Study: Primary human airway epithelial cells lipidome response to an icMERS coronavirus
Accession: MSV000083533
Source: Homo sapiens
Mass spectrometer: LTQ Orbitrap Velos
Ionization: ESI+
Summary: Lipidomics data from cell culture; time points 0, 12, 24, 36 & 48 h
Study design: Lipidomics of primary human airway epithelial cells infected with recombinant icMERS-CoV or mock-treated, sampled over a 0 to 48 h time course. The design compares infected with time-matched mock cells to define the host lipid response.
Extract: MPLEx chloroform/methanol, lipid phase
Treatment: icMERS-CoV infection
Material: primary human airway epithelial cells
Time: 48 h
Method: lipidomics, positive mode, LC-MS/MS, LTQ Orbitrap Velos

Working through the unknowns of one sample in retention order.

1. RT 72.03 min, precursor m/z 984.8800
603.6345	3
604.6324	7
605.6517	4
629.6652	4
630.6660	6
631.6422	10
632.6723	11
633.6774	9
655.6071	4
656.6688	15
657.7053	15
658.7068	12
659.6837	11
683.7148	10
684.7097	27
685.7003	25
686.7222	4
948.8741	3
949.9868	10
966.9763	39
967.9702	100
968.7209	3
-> Tentative composition C63H116NO6+. The selected precursor is its M+2 isotope peak.

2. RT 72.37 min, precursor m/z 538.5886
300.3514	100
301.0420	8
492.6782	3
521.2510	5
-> The ion is C36H76NO+. A better scan would help confirm this.

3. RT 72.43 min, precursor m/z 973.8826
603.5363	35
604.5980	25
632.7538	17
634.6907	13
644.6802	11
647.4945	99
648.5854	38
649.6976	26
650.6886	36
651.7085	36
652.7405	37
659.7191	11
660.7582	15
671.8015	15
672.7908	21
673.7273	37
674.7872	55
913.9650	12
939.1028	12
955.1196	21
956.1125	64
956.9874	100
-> Tentative composition C61H117N2O6+. Another ion of the same compound would help confirm this.

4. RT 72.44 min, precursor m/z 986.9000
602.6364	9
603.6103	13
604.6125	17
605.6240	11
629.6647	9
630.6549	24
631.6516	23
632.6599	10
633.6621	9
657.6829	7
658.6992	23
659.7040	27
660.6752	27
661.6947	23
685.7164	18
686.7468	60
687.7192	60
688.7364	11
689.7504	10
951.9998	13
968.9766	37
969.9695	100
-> Tentative composition C63H118NO6+. The selected precursor is its M+2 isotope peak.

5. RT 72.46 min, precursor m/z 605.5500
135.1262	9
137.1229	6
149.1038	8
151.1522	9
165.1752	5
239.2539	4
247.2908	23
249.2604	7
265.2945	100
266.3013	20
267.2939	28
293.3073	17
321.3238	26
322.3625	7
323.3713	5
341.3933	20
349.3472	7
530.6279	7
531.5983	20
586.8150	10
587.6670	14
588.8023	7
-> The ion is C39H73O4+. A better scan would help confirm this.

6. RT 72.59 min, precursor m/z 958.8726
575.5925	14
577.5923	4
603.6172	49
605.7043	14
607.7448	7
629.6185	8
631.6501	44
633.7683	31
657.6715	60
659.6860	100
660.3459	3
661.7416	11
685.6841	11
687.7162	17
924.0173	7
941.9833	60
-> Tentative composition C61H116NO6+. A better scan would help confirm this.

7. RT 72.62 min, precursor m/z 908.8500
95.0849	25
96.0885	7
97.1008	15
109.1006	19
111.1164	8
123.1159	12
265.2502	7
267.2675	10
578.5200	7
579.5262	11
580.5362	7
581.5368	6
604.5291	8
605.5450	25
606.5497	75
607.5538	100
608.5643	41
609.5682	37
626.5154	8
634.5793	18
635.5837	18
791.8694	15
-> By mass alone: 123.1159 C9H15+, 111.1164 C8H15+, 109.1006 C8H13+, 97.1008 C7H13+, 95.0849 C7H11+. No formula scored well. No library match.

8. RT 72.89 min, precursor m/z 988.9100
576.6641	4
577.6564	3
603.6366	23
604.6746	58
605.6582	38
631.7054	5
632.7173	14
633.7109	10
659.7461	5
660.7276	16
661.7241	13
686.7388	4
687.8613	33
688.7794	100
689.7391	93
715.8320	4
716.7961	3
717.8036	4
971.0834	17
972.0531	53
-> The ion is C63H120NO6+. The selected precursor is its M+2 isotope peak. (p = 0.91)

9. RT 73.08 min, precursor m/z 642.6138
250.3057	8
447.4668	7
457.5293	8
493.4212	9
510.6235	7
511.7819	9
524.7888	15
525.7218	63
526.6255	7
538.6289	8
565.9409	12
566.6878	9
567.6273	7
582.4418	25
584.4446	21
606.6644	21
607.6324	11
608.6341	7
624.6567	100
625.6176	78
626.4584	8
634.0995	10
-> Tentative composition C43H80NO2+.

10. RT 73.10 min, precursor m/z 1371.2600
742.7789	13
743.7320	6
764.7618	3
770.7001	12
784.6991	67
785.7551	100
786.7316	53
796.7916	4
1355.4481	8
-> Tentative composition C94H164NO4+. Another ion of the same compound would help confirm this. Some main peaks are unassigned, so the spectrum may be mixed.

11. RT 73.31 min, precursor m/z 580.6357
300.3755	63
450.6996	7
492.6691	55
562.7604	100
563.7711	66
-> Reads as inorganic or metal-containing ion. (p = 0.80)

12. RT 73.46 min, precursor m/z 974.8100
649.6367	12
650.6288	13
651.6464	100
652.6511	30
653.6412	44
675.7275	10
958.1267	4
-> Tentative composition C63H108NO6+. (p = 0.79).
Fragment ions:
653.6412 = C42H85O4+
650.6288 = C46H82O+•

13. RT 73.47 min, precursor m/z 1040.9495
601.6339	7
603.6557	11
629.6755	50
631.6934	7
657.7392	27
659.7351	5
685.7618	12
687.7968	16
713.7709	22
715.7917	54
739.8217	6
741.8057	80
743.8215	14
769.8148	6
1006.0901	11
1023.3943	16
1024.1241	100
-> Tentative composition C67H126NO6+.

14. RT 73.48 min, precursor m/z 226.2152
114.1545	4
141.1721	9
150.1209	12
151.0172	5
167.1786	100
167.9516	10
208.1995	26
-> Tentative composition C14H28NO+. (p = 0.82).
Fragment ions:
167.1786 = C12H23+ (loss of C2H5NO)

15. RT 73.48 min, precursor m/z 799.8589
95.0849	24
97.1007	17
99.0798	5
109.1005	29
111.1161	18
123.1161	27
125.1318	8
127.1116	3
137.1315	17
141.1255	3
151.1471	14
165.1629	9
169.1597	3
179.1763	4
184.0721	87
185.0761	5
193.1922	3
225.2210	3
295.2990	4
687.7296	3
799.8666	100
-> By mass alone: 165.1629 C12H21+, 151.1471 C11H19+, 137.1315 C10H17+, 125.1318 C9H17+, 123.1161 C9H15+, 111.1161 C8H15+, 109.1005 C8H13+, 97.1007 C7H13+, 95.0849 C7H11+. No formula scored well. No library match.

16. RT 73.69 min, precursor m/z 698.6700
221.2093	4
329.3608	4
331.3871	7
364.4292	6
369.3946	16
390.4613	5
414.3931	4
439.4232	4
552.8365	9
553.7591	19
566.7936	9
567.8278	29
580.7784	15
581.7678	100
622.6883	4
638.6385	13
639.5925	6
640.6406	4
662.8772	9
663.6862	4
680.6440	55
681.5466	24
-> Reads as inorganic or metal-containing ion. (p = 0.65)

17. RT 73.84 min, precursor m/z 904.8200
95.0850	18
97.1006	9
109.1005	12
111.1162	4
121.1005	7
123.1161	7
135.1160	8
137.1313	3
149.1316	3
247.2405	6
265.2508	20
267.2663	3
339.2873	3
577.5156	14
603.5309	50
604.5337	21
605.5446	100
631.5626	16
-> By mass alone: 135.1160 C10H15+, 123.1161 C9H15+, 121.1005 C9H13+, 109.1005 C8H13+, 97.1006 C7H13+, 95.0850 C7H11+. No formula scored well. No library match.

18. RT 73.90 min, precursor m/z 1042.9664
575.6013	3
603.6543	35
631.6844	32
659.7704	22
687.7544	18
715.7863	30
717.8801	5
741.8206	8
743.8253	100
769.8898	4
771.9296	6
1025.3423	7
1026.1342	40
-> Tentative composition C67H128NO6+.

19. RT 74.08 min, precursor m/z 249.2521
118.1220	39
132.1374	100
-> By mass alone: 132.1374 C7H18NO+, 118.1220 C6H16NO+. No formula scored well. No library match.

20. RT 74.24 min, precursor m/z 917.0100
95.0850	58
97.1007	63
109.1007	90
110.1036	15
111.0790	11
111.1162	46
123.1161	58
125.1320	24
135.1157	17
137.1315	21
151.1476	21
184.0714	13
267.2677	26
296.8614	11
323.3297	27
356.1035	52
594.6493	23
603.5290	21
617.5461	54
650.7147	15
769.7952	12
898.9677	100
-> By mass alone: 151.1476 C11H19+, 137.1315 C10H17+, 135.1157 C10H15+, 125.1320 C9H17+, 123.1161 C9H15+, 111.1162 C8H15+, 109.1007 C8H13+, 97.1007 C7H13+, 95.0850 C7H11+. No formula scored well. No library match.

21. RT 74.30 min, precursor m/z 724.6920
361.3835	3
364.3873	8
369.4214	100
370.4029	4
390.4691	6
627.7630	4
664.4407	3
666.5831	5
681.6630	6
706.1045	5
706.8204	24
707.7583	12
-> Tentative composition C49H90NO2+. A better scan would help confirm this. Some main peaks are unassigned, so the spectrum may be mixed.

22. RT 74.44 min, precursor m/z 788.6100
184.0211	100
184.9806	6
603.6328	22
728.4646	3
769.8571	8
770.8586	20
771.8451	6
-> Tentative composition C44H87NO8P+.
